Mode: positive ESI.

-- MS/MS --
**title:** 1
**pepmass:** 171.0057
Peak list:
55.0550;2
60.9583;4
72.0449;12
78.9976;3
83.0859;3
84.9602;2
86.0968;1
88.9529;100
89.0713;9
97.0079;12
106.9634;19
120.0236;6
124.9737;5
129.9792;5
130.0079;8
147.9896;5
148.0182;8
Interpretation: Unassigned. Observed at 168 s.

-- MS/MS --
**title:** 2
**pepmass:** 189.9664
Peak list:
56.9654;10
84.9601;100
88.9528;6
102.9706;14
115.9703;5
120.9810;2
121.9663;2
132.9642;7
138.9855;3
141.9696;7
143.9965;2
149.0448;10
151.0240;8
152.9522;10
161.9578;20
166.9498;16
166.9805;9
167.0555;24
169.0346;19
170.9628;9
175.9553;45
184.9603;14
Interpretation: Likely inorganic or metal-containing ion. Observed at 168 s.

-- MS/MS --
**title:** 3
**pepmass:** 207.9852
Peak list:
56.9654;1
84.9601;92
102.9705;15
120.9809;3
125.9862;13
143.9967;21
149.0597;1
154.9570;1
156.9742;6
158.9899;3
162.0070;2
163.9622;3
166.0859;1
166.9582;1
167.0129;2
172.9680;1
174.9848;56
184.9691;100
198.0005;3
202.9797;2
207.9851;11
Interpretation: Likely inorganic or metal-containing ion. Observed at 170 s.

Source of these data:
MS platform: Q Exactive Plus
Extract: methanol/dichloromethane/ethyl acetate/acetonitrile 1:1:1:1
State: OR
Method: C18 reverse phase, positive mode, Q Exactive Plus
Material: backyard soil
Setting: city: Coos Bay
Dataset: Universtiy of Oklahoma USA soils 2019
